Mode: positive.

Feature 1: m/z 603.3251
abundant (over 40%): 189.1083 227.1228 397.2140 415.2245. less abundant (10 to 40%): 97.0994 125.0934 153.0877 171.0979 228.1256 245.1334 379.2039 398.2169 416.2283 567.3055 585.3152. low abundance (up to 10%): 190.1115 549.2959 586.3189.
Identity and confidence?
Precursor loses H2O to 585.3152, 2 H2O to 567.3055. Eluted at 349 s.

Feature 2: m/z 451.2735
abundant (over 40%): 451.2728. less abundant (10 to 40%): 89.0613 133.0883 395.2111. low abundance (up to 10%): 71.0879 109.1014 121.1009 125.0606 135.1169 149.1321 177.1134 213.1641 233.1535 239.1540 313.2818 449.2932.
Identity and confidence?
Precursor loses C4H8 to 395.2111. By mass alone: 149.1321 C11H17+, 135.1169 C10H15+, 125.0606 C7H9O2+, 121.1009 C9H13+, 109.1014 C8H13+. Eluted at 474 s.

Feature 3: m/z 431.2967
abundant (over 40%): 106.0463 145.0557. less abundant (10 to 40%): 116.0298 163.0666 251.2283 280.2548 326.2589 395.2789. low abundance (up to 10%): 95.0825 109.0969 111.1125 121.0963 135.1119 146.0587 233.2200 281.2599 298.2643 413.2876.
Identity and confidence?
By mass alone: 135.1119 C5H15N2O2+, 121.0963 C4H13N2O2+. Eluted at 393 s.

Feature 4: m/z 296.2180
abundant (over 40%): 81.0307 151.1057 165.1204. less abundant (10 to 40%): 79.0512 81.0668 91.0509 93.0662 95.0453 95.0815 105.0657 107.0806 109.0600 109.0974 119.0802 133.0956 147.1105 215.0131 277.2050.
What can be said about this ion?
By mass alone: 107.0806 C3H11N2O2+. Eluted at 408 s.

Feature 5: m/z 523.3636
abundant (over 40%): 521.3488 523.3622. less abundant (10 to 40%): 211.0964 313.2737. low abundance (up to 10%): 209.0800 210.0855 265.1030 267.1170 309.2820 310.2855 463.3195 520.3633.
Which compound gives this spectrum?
Best ion formula, uncertain: C28H52NaO7+. Eluted at 515 s.

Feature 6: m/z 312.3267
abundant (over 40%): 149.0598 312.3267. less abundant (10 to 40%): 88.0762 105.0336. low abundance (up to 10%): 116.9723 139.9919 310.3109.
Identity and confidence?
Composition C20H42NO+; not identified further. This scan alone may not settle the call. Eluted at 535 s.

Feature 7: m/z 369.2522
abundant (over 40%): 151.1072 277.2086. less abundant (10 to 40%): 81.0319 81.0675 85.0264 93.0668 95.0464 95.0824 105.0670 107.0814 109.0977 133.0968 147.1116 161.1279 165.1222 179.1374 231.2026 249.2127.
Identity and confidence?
By mass alone: 165.1222 C6H17N2O3+, 151.1072 C5H15N2O3+, 147.1116 C6H15N2O2+, 133.0968 C5H13N2O2+. Eluted at 384 s.

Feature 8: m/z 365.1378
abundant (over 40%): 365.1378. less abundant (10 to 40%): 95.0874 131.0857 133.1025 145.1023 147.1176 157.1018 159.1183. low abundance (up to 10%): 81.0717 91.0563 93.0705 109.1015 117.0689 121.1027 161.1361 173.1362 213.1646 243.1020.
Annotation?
Best ion formula, uncertain: C22H21O5+. Eluted at 526 s.

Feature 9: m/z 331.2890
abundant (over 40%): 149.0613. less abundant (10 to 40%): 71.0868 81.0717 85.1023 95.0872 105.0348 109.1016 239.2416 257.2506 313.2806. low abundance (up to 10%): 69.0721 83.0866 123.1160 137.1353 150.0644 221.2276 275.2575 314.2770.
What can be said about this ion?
By mass alone: 109.1016 C8H13+, 85.1023 C6H13+, 83.0866 C6H11+. Eluted at 473 s.

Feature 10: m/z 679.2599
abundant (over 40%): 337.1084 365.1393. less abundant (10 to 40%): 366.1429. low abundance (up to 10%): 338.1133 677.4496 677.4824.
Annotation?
Tentative formulas, best first: C33H43O15+ (score 0.57, explains 81%). The first would be C33H42O15 as [M+H]+. Under C33H43O15+: fragments: 365.1393 C22H21O5+, 337.1084 C20H17O5+. Eluted at 491 s.

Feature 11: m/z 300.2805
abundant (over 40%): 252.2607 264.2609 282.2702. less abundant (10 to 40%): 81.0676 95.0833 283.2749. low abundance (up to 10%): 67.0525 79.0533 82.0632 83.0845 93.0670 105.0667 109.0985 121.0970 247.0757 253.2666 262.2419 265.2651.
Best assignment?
Precursor loses H2O to 282.2702, 2 H2O to 264.2609. Eluted at 379 s.

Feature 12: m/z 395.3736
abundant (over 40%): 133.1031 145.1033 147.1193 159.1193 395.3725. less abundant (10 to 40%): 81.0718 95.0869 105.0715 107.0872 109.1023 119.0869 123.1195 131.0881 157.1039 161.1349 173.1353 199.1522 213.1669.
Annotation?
By mass alone: 109.1023 C8H13+. Eluted at 468 s.

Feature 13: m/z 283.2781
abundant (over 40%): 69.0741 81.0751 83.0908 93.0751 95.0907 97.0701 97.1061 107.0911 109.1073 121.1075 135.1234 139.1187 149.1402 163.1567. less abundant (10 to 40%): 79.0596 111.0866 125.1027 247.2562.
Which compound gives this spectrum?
Precursor loses 2 H2O to 247.2562. Eluted at 430 s.

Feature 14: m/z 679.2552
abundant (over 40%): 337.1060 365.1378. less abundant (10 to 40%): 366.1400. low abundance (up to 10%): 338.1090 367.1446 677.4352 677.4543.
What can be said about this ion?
Tentative formulas, best first: C28H43N2O17+ (score 0.18, explains 86%); C31H44NaO15+ (score 0.10, explains 89%). Eluted at 524 s.

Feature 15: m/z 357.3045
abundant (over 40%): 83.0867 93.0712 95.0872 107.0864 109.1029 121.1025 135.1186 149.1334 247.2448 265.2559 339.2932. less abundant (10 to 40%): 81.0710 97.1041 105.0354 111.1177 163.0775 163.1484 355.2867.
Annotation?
Precursor loses H2O to 339.2932. By mass alone: 149.1334 C11H17+, 111.1177 C8H15+, 107.0864 C8H11+, 83.0867 C6H11+, 81.0710 C6H9+. Eluted at 483 s.

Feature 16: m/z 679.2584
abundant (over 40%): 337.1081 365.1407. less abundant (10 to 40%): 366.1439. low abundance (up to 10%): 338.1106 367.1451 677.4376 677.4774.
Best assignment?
Tentative formulas, best first: C33H43O15+ (score 0.38, explains 80%); C31H44NaO15+ (score 0.10, explains 85%). Eluted at 492 s.

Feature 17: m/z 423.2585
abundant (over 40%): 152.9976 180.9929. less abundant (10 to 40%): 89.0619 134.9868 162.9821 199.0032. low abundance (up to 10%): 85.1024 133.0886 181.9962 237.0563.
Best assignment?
Best ion formula, uncertain: C19H36N4NaO5+. This spectrum alone may not be enough to confirm it. Much of the strong signal is not assigned to this ion. Eluted at 453 s.

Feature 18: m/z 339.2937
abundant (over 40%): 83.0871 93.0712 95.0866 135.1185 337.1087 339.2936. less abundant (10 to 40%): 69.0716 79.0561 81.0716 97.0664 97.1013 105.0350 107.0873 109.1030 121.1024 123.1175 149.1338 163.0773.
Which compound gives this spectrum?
By mass alone: 123.1175 C9H15+, 97.1013 C7H13+, 95.0866 C7H11+. Eluted at 482 s.

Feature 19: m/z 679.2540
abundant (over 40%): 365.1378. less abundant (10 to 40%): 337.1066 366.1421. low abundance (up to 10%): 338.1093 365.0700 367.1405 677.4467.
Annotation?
Tentative formulas, best first: C40H39O10+ (score 0.26, explains 81%). Eluted at 525 s.

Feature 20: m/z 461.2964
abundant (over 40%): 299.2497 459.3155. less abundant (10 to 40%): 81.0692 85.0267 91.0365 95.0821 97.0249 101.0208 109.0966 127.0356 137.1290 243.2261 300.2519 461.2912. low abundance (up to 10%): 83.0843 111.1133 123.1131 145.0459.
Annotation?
By mass alone: 83.0843 C6H11+. Eluted at 385 s.

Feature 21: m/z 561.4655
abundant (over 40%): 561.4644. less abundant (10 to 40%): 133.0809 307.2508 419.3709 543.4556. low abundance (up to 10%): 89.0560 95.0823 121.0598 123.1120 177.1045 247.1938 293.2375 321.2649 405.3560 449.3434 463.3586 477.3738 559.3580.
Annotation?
Precursor loses H2O to 543.4556. Eluted at 412 s.

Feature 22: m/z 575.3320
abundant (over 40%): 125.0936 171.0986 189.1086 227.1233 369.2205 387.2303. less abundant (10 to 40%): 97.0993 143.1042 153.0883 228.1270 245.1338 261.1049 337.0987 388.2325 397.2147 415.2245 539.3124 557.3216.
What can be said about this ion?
Precursor loses H2O to 557.3216, 2 H2O to 539.3124. Eluted at 344 s.

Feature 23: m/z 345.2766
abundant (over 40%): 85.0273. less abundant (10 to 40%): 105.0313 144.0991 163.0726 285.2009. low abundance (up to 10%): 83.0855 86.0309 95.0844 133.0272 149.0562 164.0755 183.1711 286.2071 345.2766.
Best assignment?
Tentative formulas, best first: C23H37O2+ (score 0.15, explains 29%). Eluted at 343 s.

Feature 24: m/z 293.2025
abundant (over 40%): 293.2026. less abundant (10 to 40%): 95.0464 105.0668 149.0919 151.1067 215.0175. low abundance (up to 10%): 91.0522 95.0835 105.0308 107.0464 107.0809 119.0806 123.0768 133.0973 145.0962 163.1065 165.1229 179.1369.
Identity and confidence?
No confident match or formula. Eluted at 375 s.

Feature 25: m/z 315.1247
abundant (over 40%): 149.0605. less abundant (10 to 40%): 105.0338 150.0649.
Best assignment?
[M+H]+ of C18H18O5; probably Diethylene glycol dibenzoate, O=C(OCCOCCOC(=O)c1ccccc1)c1ccccc1 or a near isomer. Estimated probability 0.89. Eluted at 527 s.
Annotated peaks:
  m/z 105.0338 C7H5O+
  m/z 149.0605 C9H9O2+
Structure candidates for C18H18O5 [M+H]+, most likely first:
  Diethylene glycol dibenzoate, O=C(OCCOCCOC(=O)c1ccccc1)c1ccccc1: 0.42
  not listed: 0.58

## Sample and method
Species: Homo sapiens
Instrument: maXis
Preparation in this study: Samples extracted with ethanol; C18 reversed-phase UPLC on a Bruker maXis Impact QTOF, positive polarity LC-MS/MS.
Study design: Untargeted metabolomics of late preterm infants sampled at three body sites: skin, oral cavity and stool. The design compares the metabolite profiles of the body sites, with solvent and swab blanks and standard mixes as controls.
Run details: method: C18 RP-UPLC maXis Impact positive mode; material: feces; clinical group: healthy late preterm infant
